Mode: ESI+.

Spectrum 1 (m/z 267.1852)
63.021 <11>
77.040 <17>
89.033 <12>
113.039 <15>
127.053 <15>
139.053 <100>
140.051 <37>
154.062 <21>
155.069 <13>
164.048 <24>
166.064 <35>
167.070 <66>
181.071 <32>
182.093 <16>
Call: Reads as calcium adduct ion (CaC14H29NO+). Confidence 0.55. Eluted at 108 s.

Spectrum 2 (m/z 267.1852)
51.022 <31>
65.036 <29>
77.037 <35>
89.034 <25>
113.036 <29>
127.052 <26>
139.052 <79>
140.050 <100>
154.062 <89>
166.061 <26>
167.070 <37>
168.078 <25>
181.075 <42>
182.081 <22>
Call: Best ion formula, uncertain: C18H23N2+. A better scan would help confirm this. Much of the strong signal is not assigned to this ion. Eluted at 109 s.

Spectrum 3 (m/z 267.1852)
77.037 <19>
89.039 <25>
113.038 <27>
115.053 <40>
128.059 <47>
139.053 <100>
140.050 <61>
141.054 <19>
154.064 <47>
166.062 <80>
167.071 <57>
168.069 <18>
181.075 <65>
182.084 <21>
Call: Reads as calcium adduct ion (CaC14H29NO+). Confidence 0.55. Eluted at 108 s.

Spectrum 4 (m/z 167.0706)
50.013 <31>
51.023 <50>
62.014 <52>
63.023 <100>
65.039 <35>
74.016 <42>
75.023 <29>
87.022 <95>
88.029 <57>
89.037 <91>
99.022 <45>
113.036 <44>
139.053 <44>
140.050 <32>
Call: Tentative formulas, best first: C9H11O3+ (score 0.73, explains 67%). Under C9H11O3+: fragments: 89.037 C7H5+, 65.039 C5H5+, 63.023 C5H3+, 51.023 C4H3+. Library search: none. Eluted at 106 s.

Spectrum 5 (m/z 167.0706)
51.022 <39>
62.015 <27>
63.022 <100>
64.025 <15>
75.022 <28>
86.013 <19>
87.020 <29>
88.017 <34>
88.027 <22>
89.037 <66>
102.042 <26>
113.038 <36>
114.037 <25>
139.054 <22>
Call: Tentative formulas, best first: C9H11O3+ (score 0.71, explains 61%). Top candidate: [M+H]+ of C9H10O3. Under C9H11O3+: main product ions: 113.038 C9H5+, 89.037 C7H5+, 63.022 C5H3+, 51.022 C4H3+. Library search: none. Eluted at 106 s.

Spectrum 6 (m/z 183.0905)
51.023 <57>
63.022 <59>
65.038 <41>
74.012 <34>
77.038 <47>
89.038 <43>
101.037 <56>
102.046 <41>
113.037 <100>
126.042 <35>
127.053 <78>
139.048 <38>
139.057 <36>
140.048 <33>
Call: Likely formula C12H10N2 ([M+H]+, ion C12H11N2+). Confidence 0.83. Eluted at 106 s.
Peaks: 140.048: C10H6N+; 127.053: C10H7+; 113.037: C9H5+; 101.037: C8H5+; 89.038: C7H5+; 77.038: C6H5+; 65.038: C5H5+; 63.022: C5H3+; 51.023: C4H3+

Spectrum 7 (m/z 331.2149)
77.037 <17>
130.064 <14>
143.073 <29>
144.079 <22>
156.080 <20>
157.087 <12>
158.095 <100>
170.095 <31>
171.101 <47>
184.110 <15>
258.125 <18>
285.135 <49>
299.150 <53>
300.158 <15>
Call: Tentatively CN1C(=CC2=[N+](C)c3ccccc3C2(C)C)C(C)(C)c2ccccc21 (C23H27N2, [M]+). Confidence 0.59. Eluted at 106 s.
Peaks: 258.125: C19H16N+; 184.110: C13H14N+; 170.095: C12H12N+; 158.095: C11H12N+; 156.080: C11H10N+; 130.064: C9H8N+; 77.037: C6H5+
Ranked candidates for C23H27N2 [M]+: CN1C(=CC2=[N+](C)c3ccccc3C2(C)C)C(C)(C)c2ccccc21: 0.59; none of these: 0.41

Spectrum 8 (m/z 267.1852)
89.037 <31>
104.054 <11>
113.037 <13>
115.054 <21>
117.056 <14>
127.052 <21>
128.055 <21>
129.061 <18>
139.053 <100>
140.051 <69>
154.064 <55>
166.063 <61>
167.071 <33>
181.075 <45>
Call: Reads as calcium adduct ion (CaC14H29NO+). Confidence 0.55. Eluted at 105 s.

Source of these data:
Species: Antarctic bacteria
Instrument: Agilent QTOF
Preparation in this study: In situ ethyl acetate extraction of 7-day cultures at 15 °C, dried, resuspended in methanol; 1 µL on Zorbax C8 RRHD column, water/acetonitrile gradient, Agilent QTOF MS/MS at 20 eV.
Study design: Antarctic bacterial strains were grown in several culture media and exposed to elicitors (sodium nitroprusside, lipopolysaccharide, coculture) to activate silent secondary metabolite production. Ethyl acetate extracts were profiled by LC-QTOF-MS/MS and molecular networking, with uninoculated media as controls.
Sample metadata: medium: ISP4
Project: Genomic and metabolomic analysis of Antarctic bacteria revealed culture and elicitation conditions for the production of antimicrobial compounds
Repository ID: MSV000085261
